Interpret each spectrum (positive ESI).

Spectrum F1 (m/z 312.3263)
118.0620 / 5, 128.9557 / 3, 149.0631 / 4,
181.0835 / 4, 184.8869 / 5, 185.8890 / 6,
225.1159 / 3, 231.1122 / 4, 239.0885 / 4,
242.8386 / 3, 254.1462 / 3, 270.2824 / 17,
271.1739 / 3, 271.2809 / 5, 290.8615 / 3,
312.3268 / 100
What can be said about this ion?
Ion formula probably C20H42NO+. A better scan would help confirm this. Observed at 475 s.

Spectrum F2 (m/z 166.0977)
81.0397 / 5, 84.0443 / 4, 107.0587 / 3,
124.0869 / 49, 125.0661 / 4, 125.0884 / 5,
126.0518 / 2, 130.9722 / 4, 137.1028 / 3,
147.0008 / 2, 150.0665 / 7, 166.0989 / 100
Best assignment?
Losses from the precursor: C2H2O to 124.0869. Ion C8H12N3O+, likely [M+H]+ of C8H11N3O; structure open. A better scan would help confirm this. (p = 0.81). Observed at 484 s.

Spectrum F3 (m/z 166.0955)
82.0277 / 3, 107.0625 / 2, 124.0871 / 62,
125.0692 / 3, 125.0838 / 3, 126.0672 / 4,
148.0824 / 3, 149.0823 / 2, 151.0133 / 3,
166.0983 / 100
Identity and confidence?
Ion C8H12N3O+, likely [M+H]+ of C8H11N3O; structure open. (p = 0.87). Observed at 458 s.
Structure candidates for C8H11N3O [M+H]+, most likely first: CC(=O)Nc1ccc(C)c(N)n1 (in silico) 8% | CC(=O)Nc1cc(C)cc(N)n1 (in silico) 4% | CC(=O)Nc1nc(N)ccc1C (in silico) 3% | not listed 85%

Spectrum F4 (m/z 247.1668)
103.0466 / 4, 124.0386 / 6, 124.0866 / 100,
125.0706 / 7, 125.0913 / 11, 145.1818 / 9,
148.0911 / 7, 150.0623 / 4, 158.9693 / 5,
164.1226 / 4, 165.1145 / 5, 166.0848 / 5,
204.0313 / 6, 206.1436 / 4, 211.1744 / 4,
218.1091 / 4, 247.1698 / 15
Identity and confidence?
The ion is C12H19N6+. A better scan would help confirm this. (p = 0.96). Observed at 484 s.

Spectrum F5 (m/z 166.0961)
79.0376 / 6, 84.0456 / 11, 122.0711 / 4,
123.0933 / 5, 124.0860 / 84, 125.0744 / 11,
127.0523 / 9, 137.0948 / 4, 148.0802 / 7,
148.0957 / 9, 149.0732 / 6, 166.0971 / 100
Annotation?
Losses from the precursor: C2H2O to 124.0860. Small ions: 84.0456 C4H6NO+. No formula scored well. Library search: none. Observed at 463 s.

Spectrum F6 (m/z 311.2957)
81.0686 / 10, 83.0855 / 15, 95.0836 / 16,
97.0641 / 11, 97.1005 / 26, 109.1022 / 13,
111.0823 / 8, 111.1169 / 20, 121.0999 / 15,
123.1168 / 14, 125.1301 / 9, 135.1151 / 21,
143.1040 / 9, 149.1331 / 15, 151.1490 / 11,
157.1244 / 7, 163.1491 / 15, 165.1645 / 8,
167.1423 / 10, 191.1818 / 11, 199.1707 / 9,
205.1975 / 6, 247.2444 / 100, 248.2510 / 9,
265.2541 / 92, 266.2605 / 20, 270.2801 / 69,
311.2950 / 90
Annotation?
Losses from the precursor: C2H6O to 265.2541. The ion is C20H39O2+. Class: Fatty Acyls. (p = 1.00). Observed at 449 s.

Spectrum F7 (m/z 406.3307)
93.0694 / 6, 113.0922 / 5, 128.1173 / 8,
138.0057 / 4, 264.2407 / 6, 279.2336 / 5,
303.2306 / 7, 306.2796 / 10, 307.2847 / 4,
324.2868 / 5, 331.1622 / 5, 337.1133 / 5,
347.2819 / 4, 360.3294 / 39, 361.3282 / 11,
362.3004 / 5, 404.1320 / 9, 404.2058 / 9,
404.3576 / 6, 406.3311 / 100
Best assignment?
The ion is C25H44NO3+. A better scan would help confirm this. Observed at 456 s.

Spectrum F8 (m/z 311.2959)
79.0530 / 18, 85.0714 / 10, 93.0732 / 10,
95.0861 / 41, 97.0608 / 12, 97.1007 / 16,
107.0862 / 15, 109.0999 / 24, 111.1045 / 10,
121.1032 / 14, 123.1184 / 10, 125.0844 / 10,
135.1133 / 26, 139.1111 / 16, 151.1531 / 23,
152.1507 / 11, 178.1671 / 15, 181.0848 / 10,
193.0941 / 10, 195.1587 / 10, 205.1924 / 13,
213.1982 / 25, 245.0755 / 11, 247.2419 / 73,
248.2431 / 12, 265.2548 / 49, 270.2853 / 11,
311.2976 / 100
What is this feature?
Losses from the precursor: C2H6O to 265.2548. Small ions: 107.0862 C8H11+, 97.1007 C7H13+, 95.0861 C7H11+. Ranked ion formulas (unconfirmed): C20H39O2+, score 0.63. Top candidate: [M+H]+ of C20H38O2. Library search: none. Observed at 447 s.

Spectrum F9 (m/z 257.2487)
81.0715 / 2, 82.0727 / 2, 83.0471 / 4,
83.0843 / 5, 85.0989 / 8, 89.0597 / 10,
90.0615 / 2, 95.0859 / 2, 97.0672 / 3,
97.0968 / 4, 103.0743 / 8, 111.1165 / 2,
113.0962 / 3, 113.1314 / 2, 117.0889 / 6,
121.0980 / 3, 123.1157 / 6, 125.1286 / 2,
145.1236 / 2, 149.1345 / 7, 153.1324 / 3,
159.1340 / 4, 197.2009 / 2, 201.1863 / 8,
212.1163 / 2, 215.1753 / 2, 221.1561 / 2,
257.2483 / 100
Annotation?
Losses from the precursor: C4H8 to 201.1863. The ion is C16H33O2+. Observed at 446 s.

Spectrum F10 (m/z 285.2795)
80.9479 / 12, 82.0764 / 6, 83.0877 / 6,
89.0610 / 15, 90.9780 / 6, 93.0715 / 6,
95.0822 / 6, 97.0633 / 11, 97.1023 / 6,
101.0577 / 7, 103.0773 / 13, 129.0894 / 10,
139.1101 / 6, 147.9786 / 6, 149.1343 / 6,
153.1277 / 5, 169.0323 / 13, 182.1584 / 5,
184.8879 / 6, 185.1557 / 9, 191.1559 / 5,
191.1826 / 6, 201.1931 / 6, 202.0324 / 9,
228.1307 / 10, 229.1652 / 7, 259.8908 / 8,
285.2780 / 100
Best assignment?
The ion is C18H37O2+. A better scan would help confirm this. Observed at 483 s.

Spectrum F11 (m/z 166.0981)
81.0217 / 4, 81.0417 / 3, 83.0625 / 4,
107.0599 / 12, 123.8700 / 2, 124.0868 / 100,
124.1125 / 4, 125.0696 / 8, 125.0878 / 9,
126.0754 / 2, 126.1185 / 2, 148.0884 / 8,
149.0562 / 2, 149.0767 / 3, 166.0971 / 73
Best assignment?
Losses from the precursor: C2H2O to 124.0868. Ion C8H12N3O+, likely [M+H]+ of C8H11N3O; structure open. A better scan would help confirm this. (p = 0.87). Observed at 486 s.
Structure candidates for C8H11N3O [M+H]+, most likely first: N-(2,5-dimethylpyrimidin-4-yl)acetamide, CC(=O)Nc1nc(C)ncc1C (in silico) 6% | CC(=O)Nc1cnc(C)nc1C (in silico) 5% | 1-(4,6-dimethyl-1,3,5-triazin-2-yl)propan-2-one, CC(=O)Cc1nc(C)nc(C)n1 3% | not listed 86%

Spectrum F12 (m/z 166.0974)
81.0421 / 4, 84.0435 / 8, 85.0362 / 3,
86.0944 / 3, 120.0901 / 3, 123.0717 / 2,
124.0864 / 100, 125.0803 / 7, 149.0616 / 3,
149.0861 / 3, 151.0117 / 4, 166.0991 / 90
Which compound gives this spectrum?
Losses from the precursor: C2H2O to 124.0864. Ion C8H12N3O+, likely [M+H]+ of C8H11N3O; structure open. Class: Organonitrogen compounds. A better scan would help confirm this. (p = 0.85). Observed at 475 s.
Structure candidates for C8H11N3O [M+H]+, most likely first: N-(2,5-dimethylpyrimidin-4-yl)acetamide, CC(=O)Nc1nc(C)ncc1C (in silico) 6% | N-(2,6-dimethylpyrimidin-4-yl)acetamide, CC(=O)Nc1cc(C)nc(C)n1 (in silico) 5% | N-(4,6-dimethylpyrimidin-2-yl)acetamide, CC(=O)Nc1nc(C)cc(C)n1 5% | not listed 84%

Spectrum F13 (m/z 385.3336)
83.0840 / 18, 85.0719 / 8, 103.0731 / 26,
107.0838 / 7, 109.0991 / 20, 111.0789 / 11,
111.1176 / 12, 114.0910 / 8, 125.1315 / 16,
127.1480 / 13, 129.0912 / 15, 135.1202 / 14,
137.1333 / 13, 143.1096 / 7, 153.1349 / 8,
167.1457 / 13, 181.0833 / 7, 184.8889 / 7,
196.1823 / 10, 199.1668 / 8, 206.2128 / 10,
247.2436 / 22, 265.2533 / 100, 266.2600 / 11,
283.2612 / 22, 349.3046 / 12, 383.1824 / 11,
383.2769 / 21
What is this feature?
A weak lead: MG 20:1, C23H44O4, [M+H]+. (p = 0.58). Observed at 473 s.

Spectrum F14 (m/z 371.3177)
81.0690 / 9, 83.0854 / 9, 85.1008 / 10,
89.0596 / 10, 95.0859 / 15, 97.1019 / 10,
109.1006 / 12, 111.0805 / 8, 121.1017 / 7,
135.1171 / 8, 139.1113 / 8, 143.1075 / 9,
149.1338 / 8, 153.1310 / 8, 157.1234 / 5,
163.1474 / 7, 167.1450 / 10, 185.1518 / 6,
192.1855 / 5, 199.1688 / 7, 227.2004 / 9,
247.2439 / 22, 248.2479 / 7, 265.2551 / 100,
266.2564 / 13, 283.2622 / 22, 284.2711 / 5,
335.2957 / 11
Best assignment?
Losses from the precursor: 2 H2O to 335.2957. The ion is C22H43O4+. A better scan would help confirm this. Observed at 460 s.

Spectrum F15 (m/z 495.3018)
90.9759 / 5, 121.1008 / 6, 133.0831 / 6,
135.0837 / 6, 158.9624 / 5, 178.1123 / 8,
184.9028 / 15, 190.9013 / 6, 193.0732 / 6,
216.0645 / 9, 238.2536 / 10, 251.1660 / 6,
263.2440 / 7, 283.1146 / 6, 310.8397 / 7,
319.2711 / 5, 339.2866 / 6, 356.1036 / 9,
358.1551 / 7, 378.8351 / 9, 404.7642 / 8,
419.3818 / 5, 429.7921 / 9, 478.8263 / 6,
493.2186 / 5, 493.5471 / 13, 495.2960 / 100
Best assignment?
Ion formula probably C29H45NaO3P+. Another ion of the same compound would help confirm this. Observed at 494 s.

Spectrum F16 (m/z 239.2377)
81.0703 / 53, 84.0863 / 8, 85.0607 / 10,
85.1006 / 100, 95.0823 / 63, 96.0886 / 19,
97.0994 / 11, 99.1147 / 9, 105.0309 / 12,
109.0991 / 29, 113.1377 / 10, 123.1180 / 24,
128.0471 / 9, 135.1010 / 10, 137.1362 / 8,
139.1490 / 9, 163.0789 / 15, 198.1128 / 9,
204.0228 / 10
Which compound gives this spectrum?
Ion C16H31O+, likely [M+H-H2O]+ of C16H32O2; structure open. Class: Fatty Acyls. A better scan would help confirm this. (p = 0.85). Observed at 449 s.
Structure candidates for C16H32O2 [M+H-H2O]+, most likely first: Palmitic acid, CCCCCCCCCCCCCCCC(=O)O 42% | 2,3-dimethyltetradecanoic acid, CCCCCCCCCCCC(C)C(C)C(=O)O 3% | not listed 55%

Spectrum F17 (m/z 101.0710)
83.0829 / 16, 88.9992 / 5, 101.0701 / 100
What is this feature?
Ion formula probably C4H9N2O+. Observed at 487 s.

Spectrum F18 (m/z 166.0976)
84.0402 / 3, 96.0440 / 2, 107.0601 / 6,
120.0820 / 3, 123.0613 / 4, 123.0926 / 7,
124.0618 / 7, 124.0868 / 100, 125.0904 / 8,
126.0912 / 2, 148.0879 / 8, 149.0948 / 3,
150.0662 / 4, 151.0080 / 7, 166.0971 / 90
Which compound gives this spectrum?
Losses from the precursor: C2H2O to 124.0868. Ion formula probably C8H12N3O+. A better scan would help confirm this. (p = 0.68). Observed at 483 s.

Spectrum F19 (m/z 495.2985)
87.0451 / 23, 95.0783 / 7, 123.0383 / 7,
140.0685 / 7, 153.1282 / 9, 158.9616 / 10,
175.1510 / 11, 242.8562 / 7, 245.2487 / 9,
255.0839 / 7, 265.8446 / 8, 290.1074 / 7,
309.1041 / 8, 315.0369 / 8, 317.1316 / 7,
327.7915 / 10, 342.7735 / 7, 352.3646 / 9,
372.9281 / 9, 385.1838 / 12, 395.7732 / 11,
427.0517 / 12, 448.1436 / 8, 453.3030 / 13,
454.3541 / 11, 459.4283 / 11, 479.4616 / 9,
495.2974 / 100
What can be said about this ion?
Ion formula probably C29H45NaO3P+. Another ion of the same compound would help confirm this. Observed at 493 s.

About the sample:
Organism or sample type: Homo sapiens
Instrument: impact
Material: feces
Clinical group: healthy
Method: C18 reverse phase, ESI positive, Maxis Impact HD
Time: day 24
Extract: ethanol-water (9:1)
Title: Malawi Legume Study
Tags: Stool, metabolomics
